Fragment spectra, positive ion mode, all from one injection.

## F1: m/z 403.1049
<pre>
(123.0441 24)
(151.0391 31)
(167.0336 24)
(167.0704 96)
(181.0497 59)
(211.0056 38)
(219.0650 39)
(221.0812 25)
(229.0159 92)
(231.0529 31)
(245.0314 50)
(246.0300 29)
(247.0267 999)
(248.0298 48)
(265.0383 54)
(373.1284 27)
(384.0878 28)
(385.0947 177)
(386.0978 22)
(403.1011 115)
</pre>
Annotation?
Neutral losses: H2O to 385.0947. Formula candidates: C20H20ClN2O5+ (score 0.15, explains 89%); C19H20N2O6P+ (score 0.09, explains 89%). Observed at 164 s.

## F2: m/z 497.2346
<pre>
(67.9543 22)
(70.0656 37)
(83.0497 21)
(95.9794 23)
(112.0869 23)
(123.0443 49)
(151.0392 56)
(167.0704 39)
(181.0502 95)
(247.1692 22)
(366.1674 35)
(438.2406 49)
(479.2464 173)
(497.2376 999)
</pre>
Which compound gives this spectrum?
Small ions: 123.0443 C7H7O2+, 112.0869 C5H10N3+, 83.0497 C5H7O+, 70.0656 C4H8N+. Commonly read as 70.0656 (proline immonium), though other structures fit. Observed at 165 s.

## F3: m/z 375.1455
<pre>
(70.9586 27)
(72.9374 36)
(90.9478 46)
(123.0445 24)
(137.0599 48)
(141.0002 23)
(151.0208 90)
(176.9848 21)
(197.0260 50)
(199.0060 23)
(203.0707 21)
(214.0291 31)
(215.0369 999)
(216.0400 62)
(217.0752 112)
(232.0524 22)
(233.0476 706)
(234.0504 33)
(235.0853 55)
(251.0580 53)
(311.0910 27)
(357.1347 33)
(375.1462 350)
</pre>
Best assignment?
Best ion formula, uncertain: C20H23O7+. A better scan would help confirm this. Much of the strong signal is not assigned to this ion. Observed at 166 s.

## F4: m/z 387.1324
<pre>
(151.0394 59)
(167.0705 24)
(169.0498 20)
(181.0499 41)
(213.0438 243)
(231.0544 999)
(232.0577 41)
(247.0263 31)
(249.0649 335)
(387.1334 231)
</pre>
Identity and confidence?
Formula candidates: C15H23N4O6S+ (score 0.11, explains 100%). Observed at 164 s.

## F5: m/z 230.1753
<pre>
(55.0548 22)
(69.0703 36)
(72.0811 61) "C4H10N+"
(83.0858 67) "C6H11+"
(95.0857 22)
(111.0805 33)
(117.0387 24)
(142.0646 21)
(151.0699 53)
(166.1593 84) "C11H20N+ (loss of CH2O2 + H2O)"
(171.1171 64)
(173.0963 23)
(175.0968 42)
(184.1699 999) "C11H22NO+ (loss of CH2O2)"
(185.1733 59)
(213.0436 135)
(230.1753 68) "C12H24NO3+ (precursor)"
</pre>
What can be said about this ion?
Ion C12H24NO3+, likely [M+H]+ of C12H23NO3; structure open. Observed at 163 s.

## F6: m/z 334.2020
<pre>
(85.0285 13)
(95.0492 11)
(109.1011 12)
(127.0390 12)
(137.0598 13)
(154.1230 44) "C9H16NO+"
(172.1335 130) "C9H18NO2+"
(230.1547 10)
(248.1656 20)
(260.1644 27) "C16H22NO2+ (loss of C3H6O2)"
(272.1654 48) "C17H22NO2+ (loss of C2H6O2)"
(273.1725 21)
(278.1754 86) "C16H24NO3+ (loss of C3H4O)"
(288.1947 26)
(298.1805 56) "C19H24NO2+ (loss of 2 H2O)"
(316.1911 503) "C19H26NO3+ (loss of H2O)"
(317.1951 40)
(334.2016 999) "C19H28NO4+ (precursor)"
</pre>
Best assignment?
[M+H]+ of C19H27NO4; best candidate, uncertain: Drotebanol, COc1ccc2c(c1OC)C13CCN(C)C(C2)C1(O)CCC(O)C3. Observed at 165 s.
Ranked candidates for C19H27NO4 [M+H]+: 0.60 Drotebanol, COc1ccc2c(c1OC)C13CCN(C)C(C2)C1(O)CCC(O)C3 | 0.08 Methiosetin, CC(O)C1C(=O)C(=C(O)C2C(C)C=CC3CCCCC32)C(=O)N1C | 0.32 other

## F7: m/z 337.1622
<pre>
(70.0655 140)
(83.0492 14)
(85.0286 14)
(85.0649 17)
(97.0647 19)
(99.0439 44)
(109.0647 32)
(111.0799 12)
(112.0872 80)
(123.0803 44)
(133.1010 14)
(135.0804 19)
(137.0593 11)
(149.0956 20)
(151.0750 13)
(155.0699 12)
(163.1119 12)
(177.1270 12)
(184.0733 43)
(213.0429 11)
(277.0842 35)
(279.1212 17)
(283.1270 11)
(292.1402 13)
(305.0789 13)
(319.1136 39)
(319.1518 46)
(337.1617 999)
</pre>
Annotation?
Neutral losses: H2O to 319.1518. Formula candidates: C14H21N6O4+ (score 0.77, explains 86%). If right, neutral C14H20N6O4, [M+H]+. If C14H21N6O4+: assigned ions: 319.1518 C14H19N6O3+, 292.1402 C13H18N5O3+, 279.1212 C11H15N6O3+, 155.0699 C8H11O3+, 151.0750 C9H11O2+, 149.0956 C10H13O+, 137.0593 C8H9O2+, 135.0804 C9H11O+, 123.0803 C8H11O+, 112.0872 C5H10N3+, 111.0799 C7H11O+, 109.0647 C7H9O+, 99.0439 C5H7O2+, 97.0647 C6H9O+, 85.0649 C5H9O+, 85.0286 C4H5O2+, 83.0492 C5H7O+, 70.0655 C4H8N+. Observed at 162 s.

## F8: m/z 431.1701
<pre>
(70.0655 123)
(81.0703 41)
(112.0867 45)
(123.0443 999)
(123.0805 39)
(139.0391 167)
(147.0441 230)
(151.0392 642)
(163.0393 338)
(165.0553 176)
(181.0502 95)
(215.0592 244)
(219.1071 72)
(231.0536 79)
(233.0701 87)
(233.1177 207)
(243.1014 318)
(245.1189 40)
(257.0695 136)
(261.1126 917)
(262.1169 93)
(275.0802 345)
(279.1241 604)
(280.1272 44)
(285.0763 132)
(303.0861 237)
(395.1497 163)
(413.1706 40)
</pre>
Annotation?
Neutral losses: 2 H2O to 395.1497. Small ions: 139.0391 C7H7O3+, 123.0443 C7H7O2+, 70.0655 C4H8N+. Observed at 164 s.

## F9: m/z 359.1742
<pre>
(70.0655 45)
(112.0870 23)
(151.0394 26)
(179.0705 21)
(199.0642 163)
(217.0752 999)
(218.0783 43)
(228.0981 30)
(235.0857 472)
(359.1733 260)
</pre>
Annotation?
Likely metal adduct ion. Observed at 166 s.

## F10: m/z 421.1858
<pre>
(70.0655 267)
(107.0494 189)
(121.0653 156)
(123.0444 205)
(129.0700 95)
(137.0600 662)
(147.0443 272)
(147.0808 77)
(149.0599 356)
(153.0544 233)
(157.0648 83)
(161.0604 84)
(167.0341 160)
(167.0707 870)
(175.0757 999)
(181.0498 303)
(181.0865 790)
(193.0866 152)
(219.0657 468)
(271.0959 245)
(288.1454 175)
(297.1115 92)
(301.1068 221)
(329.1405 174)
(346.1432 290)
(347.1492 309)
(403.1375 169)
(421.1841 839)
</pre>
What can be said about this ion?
Small ions: 129.0700 C10H9+, 123.0444 C7H7O2+, 121.0653 C8H9O+, 107.0494 C7H7O+, 70.0655 C4H8N+. Commonly read as 70.0655 (proline immonium), though other structures fit. Observed at 162 s.

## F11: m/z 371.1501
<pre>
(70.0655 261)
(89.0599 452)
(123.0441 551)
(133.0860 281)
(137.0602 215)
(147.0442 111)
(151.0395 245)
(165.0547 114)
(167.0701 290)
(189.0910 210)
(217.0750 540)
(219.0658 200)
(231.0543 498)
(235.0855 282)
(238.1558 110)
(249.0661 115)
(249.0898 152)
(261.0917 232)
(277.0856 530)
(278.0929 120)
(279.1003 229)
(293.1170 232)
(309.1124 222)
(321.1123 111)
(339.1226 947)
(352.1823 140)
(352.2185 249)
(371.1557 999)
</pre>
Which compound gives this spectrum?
Small ions: 123.0441 C7H7O2+, 89.0599 C4H9O2+, 70.0655 C4H8N+. Commonly read as 89.0599 (polyethylene glycol unit), 70.0655 (proline immonium), though other structures fit. Observed at 165 s.

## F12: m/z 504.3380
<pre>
(87.0442 78) "C4H7O2+"
(89.0599 999) "C4H9O2+"
(123.0444 21)
(131.0701 32)
(133.0861 762)
(134.0898 23)
(177.1125 197) "C8H17O4+"
(181.0498 26)
(221.1388 20)
(447.3474 30)
(459.2804 91) "C20H43O11+ (loss of C2H7N)"
(504.3404 27) "C22H50NO11+ (precursor)"
</pre>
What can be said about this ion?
[M+NH4]+ of C22H46O11; best candidate, uncertain: CCOCCOCCOCCOCCOCCOCCOCCOCCOCCOCCO. Observed at 165 s.
Ranked candidates for C22H46O11 [M+NH4]+: 0.64 CCOCCOCCOCCOCCOCCOCCOCCOCCOCCOCCO | 0.03 OCCOCCOCCOCCOCCCCOCCOCCOCCOCCOCCO | 0.33 other

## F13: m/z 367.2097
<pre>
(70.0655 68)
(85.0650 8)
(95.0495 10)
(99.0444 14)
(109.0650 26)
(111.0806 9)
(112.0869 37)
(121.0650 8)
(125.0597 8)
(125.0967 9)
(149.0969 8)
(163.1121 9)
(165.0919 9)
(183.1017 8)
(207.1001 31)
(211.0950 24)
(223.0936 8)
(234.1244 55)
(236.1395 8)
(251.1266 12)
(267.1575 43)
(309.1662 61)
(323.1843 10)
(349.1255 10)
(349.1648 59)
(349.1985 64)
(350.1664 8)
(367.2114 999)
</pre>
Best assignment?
Neutral losses: H2O to 349.1985. Small ions: 165.0919 C10H13O2+, 163.1121 C11H15O+, 149.0969 C10H13O+, 125.0597 C7H9O2+, 121.0650 C8H9O+, 112.0869 C5H10N3+, 111.0806 C7H11O+, 109.0650 C7H9O+, 99.0444 C5H7O2+, 95.0495 C6H7O+, 85.0650 C5H9O+, 70.0655 C4H8N+. Commonly read as 70.0655 (proline immonium), though other structures fit. Formula candidates: C16H27N6O4+ (score 0.37, explains 89%). Observed at 163 s.

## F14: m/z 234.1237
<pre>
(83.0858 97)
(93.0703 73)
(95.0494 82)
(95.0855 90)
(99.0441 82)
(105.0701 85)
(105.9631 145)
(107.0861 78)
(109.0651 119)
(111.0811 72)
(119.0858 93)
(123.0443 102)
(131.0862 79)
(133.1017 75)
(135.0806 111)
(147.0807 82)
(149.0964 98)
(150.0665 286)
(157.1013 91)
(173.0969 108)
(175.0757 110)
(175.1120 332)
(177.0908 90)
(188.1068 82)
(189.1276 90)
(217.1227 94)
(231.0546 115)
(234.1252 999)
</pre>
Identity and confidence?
Small ions: 157.1013 C12H13+, 149.0964 C10H13O+, 135.0806 C9H11O+, 131.0862 C10H11+, 123.0443 C7H7O2+, 119.0858 C9H11+, 111.0811 C7H11O+, 109.0651 C7H9O+, 107.0861 C8H11+, 105.0701 C8H9+, 99.0441 C5H7O2+, 95.0855 C7H11+, 95.0494 C6H7O+, 93.0703 C7H9+, 83.0858 C6H11+. Observed at 162 s.

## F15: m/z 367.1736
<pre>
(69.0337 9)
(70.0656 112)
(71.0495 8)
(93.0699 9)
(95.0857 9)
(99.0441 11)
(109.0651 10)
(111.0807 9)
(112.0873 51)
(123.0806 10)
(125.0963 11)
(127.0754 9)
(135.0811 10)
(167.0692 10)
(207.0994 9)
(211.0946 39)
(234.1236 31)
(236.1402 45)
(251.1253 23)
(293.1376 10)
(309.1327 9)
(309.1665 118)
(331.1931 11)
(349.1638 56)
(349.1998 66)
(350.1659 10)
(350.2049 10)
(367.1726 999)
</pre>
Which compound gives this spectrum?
Neutral losses: H2O to 349.1638. Small ions: 135.0811 C9H11O+, 127.0754 C7H11O2+, 123.0806 C8H11O+, 112.0873 C5H10N3+, 111.0807 C7H11O+, 109.0651 C7H9O+, 99.0441 C5H7O2+, 95.0857 C7H11+, 93.0699 C7H9+, 71.0495 C4H7O+, 70.0656 C4H8N+, 69.0337 C4H5O+. Commonly read as 70.0656 (proline immonium), though other structures fit. Observed at 164 s.

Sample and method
Mass spectrometer: Q Exactive
This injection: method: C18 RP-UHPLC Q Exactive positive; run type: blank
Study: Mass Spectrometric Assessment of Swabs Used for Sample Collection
Tags: Swab, metabolomics, GNPS, feces
